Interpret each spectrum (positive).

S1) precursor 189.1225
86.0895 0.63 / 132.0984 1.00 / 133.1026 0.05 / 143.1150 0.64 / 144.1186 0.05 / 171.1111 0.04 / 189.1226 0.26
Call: The ion is C8H17N2O3+. A better scan would help confirm this. Much of the strong signal is not assigned to this ion. Retention 0.5 min.

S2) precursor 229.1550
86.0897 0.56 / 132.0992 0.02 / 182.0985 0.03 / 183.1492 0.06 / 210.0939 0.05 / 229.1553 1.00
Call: Ion formula probably C11H21N2O3+. A better scan would help confirm this. Retention 0.6 min.

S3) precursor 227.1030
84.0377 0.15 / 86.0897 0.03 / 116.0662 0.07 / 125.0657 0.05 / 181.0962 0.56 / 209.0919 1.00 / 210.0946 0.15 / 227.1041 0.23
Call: [M+H]+ of C10H14N2O4; a weak lead is Cyclo(Pro-Glu), O=C(O)CCC1NC(=O)C2CCCN2C1=O or something close to it. Likely class: Carboxylic acids and derivatives. Retention 0.6 min.
Chance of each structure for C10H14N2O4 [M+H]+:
  0.63 Cyclo(Pro-Glu), O=C(O)CCC1NC(=O)C2CCCN2C1=O
  0.03 PyroGlu-Pro, O=C1CCC(C(=O)N2CCCC2C(=O)O)N1
  0.34 none of these
Assigned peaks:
  181.0962 = C9H13N2O2+ loss of CH2O2
  209.0919 = C10H13N2O3+ loss of H2O
  227.1041 = C10H15N2O4+ precursor

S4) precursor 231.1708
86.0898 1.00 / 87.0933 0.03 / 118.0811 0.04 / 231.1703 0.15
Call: Likely formula C11H22N2O3 ([M+H]+, ion C11H23N2O3+). Much of the strong signal is not assigned to this ion. Retention 0.6 min.

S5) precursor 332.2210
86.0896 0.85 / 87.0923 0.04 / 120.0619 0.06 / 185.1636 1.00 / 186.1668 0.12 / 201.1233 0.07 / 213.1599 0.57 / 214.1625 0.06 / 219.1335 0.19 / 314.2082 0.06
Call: Likely formula C15H29N3O5 ([M+H]+, ion C15H30N3O5+). Retention 0.7 min.
Chance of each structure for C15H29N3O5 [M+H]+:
  0.15 Leu-Val-Thr, CC(C)CC(N)C(=O)NC(C(=O)NC(C(=O)O)C(C)O)C(C)C
  0.08 Ile-Val-Thr, CCC(C)C(N)C(=O)NC(C(=O)NC(C(=O)O)C(C)O)C(C)C
  0.77 none of these
Assigned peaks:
  185.1636 = C10H21N2O+ loss of C5H9NO4
  201.1233 = C9H17N2O3+ loss of C6H13NO2
  213.1599 = C11H21N2O2+ loss of C4H9NO3
  219.1335 = C9H19N2O4+ loss of C6H11NO
  314.2082 = C15H28N3O4+ loss of H2O

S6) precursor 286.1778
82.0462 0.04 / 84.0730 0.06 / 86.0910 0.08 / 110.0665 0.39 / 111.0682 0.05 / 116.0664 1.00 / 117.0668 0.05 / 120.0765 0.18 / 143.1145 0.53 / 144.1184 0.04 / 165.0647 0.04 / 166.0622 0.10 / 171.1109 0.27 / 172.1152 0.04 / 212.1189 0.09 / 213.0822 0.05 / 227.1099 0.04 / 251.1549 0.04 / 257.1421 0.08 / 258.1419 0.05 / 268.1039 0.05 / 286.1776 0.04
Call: The ion is C13H24N3O4+. A better scan would help confirm this. Much of the strong signal is not assigned to this ion. Retention 0.8 min.

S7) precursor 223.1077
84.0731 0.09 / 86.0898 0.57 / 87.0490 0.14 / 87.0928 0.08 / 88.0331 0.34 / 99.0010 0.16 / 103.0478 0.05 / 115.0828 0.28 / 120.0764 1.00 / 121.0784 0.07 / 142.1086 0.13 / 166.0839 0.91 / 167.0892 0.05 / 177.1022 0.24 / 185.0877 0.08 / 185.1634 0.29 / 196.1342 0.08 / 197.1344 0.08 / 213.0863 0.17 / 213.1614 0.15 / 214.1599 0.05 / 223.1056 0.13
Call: The ion is C11H15N2O3+. Much of the strong signal is not assigned to this ion. Retention 0.8 min.

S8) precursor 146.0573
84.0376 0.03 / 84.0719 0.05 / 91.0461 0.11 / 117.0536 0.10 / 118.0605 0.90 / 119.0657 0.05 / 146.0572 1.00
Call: Ion formula probably C7H9NNaO+. The call may need more than this one scan. Retention 0.9 min.

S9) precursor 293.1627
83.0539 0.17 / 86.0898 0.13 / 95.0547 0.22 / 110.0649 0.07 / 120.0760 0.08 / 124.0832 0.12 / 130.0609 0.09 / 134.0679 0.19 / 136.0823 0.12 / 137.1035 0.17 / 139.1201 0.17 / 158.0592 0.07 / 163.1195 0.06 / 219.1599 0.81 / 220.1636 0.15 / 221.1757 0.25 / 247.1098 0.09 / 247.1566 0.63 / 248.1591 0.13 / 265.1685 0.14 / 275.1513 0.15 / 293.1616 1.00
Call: Ion formula probably C14H21N4O3+. A better scan would help confirm this. Retention 0.9 min.
Assigned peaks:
  120.0760 = C3H10N3O2+ loss of C11H11NO
  130.0609 = C4H8N3O2+ loss of C10H13NO
  158.0592 = C10H8NO+ loss of C4H13N3O2
  219.1599 = C12H19N4+ loss of C2H2O3
  221.1757 = C12H21N4+ loss of C2O3
  247.1566 = C13H19N4O+ loss of CH2O2
  275.1513 = C14H19N4O2+ loss of H2O
  293.1616 = C14H21N4O3+ precursor

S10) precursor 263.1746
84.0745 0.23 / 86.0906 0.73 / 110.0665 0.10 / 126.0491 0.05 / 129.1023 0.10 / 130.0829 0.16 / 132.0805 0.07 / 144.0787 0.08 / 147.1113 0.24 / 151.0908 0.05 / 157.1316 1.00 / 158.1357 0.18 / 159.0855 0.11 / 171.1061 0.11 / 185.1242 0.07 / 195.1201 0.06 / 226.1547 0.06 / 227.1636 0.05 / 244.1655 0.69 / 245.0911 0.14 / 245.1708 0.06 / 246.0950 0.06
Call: Small ions: 132.0805 C9H10N+. No confident formula. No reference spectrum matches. Retention 0.9 min.

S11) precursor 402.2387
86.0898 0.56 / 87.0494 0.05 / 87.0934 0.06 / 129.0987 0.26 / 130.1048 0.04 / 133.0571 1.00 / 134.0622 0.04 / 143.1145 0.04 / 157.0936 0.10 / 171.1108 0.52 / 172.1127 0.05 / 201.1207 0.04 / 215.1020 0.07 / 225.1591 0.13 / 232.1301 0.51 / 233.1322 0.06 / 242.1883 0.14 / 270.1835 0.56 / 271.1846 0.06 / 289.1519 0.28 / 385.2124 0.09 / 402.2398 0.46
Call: Likely formula C17H31N5O6 ([M+H]+, ion C17H32N5O6+). Retention 0.9 min.
Assigned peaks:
  215.1020 = C9H15N2O4+ loss of C8H17N3O2
  225.1591 = C12H21N2O2+ loss of C5H11N3O4

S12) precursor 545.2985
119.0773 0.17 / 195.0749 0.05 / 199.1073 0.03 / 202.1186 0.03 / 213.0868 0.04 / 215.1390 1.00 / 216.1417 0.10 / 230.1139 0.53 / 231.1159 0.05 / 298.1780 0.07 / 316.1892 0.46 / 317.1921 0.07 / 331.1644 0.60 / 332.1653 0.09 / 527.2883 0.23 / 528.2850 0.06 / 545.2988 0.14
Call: Mass differences fit H2O to 527.2883. Formula candidates: C31H42N2NaO5+ 0.19. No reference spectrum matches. Retention 1.0 min.

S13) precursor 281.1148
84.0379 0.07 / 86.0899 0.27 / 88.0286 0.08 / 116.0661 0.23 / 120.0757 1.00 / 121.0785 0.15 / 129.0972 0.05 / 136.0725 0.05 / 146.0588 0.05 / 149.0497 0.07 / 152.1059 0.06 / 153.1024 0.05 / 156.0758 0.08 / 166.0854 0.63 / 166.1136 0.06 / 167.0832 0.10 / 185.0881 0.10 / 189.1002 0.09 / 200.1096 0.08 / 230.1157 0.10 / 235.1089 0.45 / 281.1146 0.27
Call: Ion formula probably C13H17N2O5+. A better scan would help confirm this. Much of the strong signal is not assigned to this ion. Retention 1.0 min.

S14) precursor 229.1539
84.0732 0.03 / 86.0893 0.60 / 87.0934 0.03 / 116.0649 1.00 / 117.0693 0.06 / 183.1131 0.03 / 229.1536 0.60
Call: Ion formula probably C11H21N2O3+. A better scan would help confirm this. Much of the strong signal is not assigned to this ion. Retention 1.0 min.

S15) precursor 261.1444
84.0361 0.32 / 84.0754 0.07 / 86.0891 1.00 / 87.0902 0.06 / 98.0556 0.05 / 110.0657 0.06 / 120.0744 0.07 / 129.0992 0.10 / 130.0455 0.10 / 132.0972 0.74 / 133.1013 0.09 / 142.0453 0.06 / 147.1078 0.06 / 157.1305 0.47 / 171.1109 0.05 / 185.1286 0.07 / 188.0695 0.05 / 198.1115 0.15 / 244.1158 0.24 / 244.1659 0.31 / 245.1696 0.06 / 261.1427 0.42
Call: The ion is C11H21N2O5+. A better scan would help confirm this. Much of the strong signal is not assigned to this ion. Retention 1.0 min.

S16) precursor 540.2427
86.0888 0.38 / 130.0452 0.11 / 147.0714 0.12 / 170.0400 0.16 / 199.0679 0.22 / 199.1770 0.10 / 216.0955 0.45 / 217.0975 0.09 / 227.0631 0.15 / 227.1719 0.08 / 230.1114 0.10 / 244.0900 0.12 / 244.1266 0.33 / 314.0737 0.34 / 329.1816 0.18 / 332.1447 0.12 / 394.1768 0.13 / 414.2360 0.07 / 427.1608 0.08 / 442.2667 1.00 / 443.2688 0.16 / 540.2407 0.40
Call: Likely formula C20H38N5O10P ([M+H]+, ion C20H39N5O10P+). Retention 1.1 min.
Assigned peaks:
  230.1114 = C9H16N3O4+
  244.1266 = C10H18N3O4+
  314.0737 = C8H17N3O8P+
  442.2667 = C20H36N5O6+ loss of H3PO4
  540.2407 = C20H39N5O10P+ precursor

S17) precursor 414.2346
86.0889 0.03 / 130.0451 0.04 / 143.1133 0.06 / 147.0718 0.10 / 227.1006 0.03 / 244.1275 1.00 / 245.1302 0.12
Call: Ion formula probably C18H32N5O6+. A better scan would help confirm this. Retention 1.1 min.
Assigned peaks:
  244.1275 = C10H18N3O4+ loss of C8H14N2O2

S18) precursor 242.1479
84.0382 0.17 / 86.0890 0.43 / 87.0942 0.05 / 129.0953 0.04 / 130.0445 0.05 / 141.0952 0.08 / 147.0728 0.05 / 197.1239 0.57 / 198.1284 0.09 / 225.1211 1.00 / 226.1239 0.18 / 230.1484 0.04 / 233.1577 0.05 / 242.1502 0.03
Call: Likely formula C11H19N3O3 ([M+H]+, ion C11H20N3O3+). Much of the strong signal is not assigned to this ion. Retention 1.1 min.

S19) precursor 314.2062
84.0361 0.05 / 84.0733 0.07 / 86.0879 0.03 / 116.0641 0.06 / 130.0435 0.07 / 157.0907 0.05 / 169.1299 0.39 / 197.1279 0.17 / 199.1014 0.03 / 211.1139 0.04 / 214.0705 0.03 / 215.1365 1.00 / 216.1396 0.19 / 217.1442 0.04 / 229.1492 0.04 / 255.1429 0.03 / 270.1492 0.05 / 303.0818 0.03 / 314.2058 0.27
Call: The ion is C15H28N3O4+. A better scan would help confirm this. Much of the strong signal is not assigned to this ion. Retention 1.1 min.

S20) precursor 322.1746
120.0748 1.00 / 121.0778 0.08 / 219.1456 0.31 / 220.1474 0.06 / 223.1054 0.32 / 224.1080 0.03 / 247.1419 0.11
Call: The ion is C16H24N3O4+. A better scan would help confirm this. Much of the strong signal is not assigned to this ion. Retention 1.2 min.

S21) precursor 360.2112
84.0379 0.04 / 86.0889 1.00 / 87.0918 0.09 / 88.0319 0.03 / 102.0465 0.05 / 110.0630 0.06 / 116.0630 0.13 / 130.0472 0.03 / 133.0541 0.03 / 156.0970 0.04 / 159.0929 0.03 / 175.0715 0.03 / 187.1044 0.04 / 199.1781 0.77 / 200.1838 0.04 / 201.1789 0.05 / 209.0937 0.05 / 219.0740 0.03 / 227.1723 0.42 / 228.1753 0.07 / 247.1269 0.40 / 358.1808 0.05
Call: Likely formula C16H29N3O6 ([M+H]+, ion C16H30N3O6+). Retention 1.2 min.

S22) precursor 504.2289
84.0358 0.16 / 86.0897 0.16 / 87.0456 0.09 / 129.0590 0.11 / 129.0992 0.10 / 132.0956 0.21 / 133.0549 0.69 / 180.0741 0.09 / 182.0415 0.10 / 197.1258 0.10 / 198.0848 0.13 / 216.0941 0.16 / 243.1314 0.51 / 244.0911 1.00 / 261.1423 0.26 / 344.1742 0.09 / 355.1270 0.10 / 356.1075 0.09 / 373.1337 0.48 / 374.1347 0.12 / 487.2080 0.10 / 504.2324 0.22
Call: Ion formula probably C20H34N5O10+. Retention 1.2 min.
Assigned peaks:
  197.1258 = C8H15N5O+•
  244.0911 = C9H14N3O5+
  344.1742 = C10H26N5O8+ loss of C10H8O2
  355.1270 = C19H19N2O5+ loss of CH15N3O5
  356.1075 = C14H18N3O8+ loss of C6H16N2O2
  373.1337 = C14H21N4O8+ loss of C6H13NO2
  504.2324 = C20H34N5O10+ precursor

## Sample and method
Source given for the study: Homo sapiens
Mass spectrometer: maXis
Medium: tryptic soy broth
Strain: Campylobacter coli JV20
Setting: aerobic
Extract: SPE, 100% methanol elution
Material: culture supernatant
Method: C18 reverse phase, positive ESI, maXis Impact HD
Title: HMP cultures full set
